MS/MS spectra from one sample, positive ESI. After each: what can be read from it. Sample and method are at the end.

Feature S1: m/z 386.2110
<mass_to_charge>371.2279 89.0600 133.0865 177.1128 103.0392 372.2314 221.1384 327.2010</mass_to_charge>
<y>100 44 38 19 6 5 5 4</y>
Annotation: Likely magnesium adduct ion: MgC13H34N2O9+. A better scan would help confirm this. (p = 0.65). tR 2.5 min.

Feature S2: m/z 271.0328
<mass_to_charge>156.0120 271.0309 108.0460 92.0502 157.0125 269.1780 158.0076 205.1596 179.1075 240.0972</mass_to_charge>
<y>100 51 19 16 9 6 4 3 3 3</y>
<assignment>"C6H6NO2S+" "C9H11N4O2S2+ (precursor)" "" "C6H6N+" "" "" "" "" "" ""</assignment>
Annotation: [M+H]+ of C9H10N4O2S2; best candidate, uncertain: sulfamethizole, Cc1nnc(NS(=O)(=O)c2ccc(N)cc2)s1. Class: Benzene and substituted derivatives. A better scan would help confirm this. (p = 0.61). tR 2.5 min.
Structure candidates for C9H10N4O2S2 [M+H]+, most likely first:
- sulfamethizole, Cc1nnc(NS(=O)(=O)c2ccc(N)cc2)s1 (0.61)
- not listed (0.39)

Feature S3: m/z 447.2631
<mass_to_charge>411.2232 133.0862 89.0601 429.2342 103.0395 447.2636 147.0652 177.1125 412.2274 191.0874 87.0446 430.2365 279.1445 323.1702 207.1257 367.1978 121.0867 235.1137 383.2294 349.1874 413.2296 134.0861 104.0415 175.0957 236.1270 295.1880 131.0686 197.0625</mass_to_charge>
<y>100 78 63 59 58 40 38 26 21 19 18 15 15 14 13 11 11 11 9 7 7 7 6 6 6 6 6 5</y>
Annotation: Low-mass fragments fit 103.0395 C4H7O3+, 89.0601 C4H9O2+, 87.0446 C4H7O2+. Possible markers: 89.0601 (polyethylene glycol unit). No confident formula. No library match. tR 2.6 min.

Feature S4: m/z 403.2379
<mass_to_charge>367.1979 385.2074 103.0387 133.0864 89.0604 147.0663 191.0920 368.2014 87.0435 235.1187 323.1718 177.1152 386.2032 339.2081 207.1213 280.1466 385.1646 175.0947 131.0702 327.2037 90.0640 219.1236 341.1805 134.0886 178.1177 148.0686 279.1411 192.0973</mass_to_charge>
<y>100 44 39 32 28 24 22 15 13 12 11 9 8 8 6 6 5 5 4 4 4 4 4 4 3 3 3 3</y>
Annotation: Likely metal adduct ion. (p = 0.55). tR 2.5 min.

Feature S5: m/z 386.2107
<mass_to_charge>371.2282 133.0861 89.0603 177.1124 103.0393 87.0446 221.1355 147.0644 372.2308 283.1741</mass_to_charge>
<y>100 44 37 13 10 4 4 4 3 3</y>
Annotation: Likely magnesium adduct ion: MgC13H34N2O9+. A better scan would help confirm this. (p = 0.65). tR 2.5 min.

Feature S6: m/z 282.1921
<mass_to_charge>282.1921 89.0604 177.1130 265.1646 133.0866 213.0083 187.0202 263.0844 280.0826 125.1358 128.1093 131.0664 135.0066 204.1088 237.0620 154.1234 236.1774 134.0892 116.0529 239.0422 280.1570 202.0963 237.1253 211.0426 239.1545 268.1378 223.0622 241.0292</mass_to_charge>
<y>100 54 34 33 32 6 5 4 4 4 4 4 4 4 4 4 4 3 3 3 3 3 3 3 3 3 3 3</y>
<assignment>"C12H28NO6+ (precursor)" "C4H9O2+" "" "C12H25O6+ (loss of NH3)" "" "" "" "" "" "" "" "" "" "" "" "" "" "" "" "" "" "" "" "" "" "" "" ""</assignment>
Annotation: The ion is C12H28NO6+. A better scan would help confirm this. (p = 0.91). tR 2.4 min.

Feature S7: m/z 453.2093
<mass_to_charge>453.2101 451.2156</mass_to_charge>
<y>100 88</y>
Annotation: The ion is C18H38KO10+. Another ion of the same compound would help confirm this. tR 2.6 min.

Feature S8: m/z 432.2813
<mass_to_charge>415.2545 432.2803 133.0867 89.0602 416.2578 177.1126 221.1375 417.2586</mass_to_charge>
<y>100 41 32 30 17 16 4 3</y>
<assignment>"C18H39O10+ (loss of NH3)" "C18H42NO10+ (precursor)" "" "C4H9O2+ from *CCOCCO" "" "" "" ""</assignment>
Annotation: [M+NH4]+ of C18H38O10, probably Nonaethylene glycol, OCCOCCOCCOCCOCCOCCOCCOCCOCCO. Class: Organooxygen compounds. (p = 0.87). tR 2.6 min.
Structure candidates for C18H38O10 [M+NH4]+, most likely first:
- Nonaethylene glycol, OCCOCCOCCOCCOCCOCCOCCOCCOCCO (0.87)
- not listed (0.13)

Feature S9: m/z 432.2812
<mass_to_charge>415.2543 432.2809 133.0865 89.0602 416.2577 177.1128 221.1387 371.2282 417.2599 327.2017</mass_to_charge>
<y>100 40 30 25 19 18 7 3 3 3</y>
<assignment>"C18H39O10+ (loss of NH3)" "C18H42NO10+ (precursor)" "" "C4H9O2+ from *CCOCCO" "" "" "" "" "" ""</assignment>
Annotation: [M+NH4]+ of C18H38O10, probably Nonaethylene glycol, OCCOCCOCCOCCOCCOCCOCCOCCOCCO. Class: Organooxygen compounds. (p = 0.87). tR 2.6 min.
Structure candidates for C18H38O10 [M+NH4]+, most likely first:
- Nonaethylene glycol, OCCOCCOCCOCCOCCOCCOCCOCCOCCO (0.87)
- not listed (0.13)

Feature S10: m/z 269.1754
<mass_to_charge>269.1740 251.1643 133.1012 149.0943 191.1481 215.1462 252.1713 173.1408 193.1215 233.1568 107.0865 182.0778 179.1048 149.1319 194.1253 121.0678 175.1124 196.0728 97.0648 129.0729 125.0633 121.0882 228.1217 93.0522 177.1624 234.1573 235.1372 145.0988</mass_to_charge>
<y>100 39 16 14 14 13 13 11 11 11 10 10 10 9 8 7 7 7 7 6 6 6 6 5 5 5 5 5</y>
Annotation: The ion is C15H25O4+. tR 2.4 min.

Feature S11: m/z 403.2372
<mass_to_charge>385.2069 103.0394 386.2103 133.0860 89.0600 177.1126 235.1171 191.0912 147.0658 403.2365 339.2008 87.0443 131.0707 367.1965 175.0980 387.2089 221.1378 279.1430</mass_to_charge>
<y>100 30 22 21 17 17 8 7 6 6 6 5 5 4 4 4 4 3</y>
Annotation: Likely magnesium adduct ion: MgC14H36N4O6Na+. (p = 0.73). tR 2.5 min.

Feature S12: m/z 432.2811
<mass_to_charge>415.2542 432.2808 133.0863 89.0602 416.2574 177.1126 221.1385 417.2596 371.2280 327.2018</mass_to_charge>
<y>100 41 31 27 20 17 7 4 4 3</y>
<assignment>"C18H39O10+ (loss of NH3)" "C18H42NO10+ (precursor)" "" "C4H9O2+ from *CCOCCO" "" "" "" "" "" ""</assignment>
Annotation: [M+NH4]+ of C18H38O10, probably Nonaethylene glycol, OCCOCCOCCOCCOCCOCCOCCOCCOCCO. Class: Organooxygen compounds. (p = 0.87). tR 2.6 min.
Structure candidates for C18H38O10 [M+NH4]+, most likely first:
- Nonaethylene glycol, OCCOCCOCCOCCOCCOCCOCCOCCOCCO (0.87)
- not listed (0.13)

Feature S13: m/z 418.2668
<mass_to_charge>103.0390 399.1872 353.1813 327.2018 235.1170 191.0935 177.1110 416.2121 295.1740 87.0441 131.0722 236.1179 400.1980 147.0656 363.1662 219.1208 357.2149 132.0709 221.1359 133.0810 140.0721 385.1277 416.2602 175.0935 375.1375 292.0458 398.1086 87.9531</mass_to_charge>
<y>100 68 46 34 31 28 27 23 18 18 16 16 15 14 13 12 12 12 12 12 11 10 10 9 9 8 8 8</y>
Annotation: Mass differences fit C3H9NO2 to 327.2018. Low-mass fragments fit 103.0390 C4H7O3+, 87.0441 C4H7O2+. No confident formula. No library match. tR 2.5 min.

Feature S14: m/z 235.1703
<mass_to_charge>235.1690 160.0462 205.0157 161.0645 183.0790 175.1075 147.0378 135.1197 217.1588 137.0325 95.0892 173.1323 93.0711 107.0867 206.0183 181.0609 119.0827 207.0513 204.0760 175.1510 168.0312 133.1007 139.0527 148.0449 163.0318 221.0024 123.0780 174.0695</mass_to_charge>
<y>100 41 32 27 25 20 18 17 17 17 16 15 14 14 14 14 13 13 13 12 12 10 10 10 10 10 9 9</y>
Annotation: The ion is C15H23O2+. A better scan would help confirm this. Much of the strong signal is not assigned to this ion. tR 2.6 min.

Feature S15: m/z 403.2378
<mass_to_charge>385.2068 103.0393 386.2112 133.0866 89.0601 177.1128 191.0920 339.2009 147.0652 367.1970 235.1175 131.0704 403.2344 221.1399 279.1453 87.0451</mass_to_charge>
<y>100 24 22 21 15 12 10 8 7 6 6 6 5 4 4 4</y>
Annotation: Likely magnesium adduct ion: MgC14H36N4O6Na+. (p = 0.73). tR 2.5 min.

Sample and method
Organism or sample type: Homo sapiens
Acquired on: maXis
Study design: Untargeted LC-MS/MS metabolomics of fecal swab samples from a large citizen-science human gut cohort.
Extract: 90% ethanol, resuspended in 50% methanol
Material: feces
Data set: AmericanGut3K dataset
MassIVE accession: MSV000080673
